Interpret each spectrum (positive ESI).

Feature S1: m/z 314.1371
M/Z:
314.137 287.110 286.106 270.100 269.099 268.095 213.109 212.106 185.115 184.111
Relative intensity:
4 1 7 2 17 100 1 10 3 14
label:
[C18H20NO4+ (precursor)] - [C16H16NO4+] - - [C16H14NO3+] - [C14H14NO+] - [C13H14N+]
-> [M+H]+ of C18H19NO4, probably Coumarin 314, CCOC(=O)c1cc2cc3c4c(c2oc1=O)CCCN4CCC3. Likely class: Coumarins and derivatives. Estimated probability 0.89. Retention 304 s.
Structure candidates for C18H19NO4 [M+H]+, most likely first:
- 89% Coumarin 314, CCOC(=O)c1cc2cc3c4c(c2oc1=O)CCCN4CCC3
- 11% none of these

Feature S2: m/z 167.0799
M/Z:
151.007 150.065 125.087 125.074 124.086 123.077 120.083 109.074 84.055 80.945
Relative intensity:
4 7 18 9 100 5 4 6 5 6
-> Unknown. Retention 579 s.

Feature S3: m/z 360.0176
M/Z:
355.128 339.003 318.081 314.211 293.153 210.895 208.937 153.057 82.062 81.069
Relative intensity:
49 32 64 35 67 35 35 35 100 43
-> Low-mass fragments fit 81.069 C6H9+. Retention 240 s.

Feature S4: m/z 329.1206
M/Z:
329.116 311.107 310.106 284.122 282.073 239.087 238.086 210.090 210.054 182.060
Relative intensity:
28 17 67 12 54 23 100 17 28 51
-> Ion C18H18NO5+, likely [M+H]+ of C18H17NO5; structure open. What was isolated is the M+1 isotope of that ion. Estimated probability 0.85. Retention 159 s.

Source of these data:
Study organism: Homo sapiens
Mass spectrometer: maXis
Study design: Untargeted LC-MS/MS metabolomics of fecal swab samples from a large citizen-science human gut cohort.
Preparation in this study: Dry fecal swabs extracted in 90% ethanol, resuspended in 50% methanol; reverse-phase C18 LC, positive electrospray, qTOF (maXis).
Study: AmericanGut3K dataset
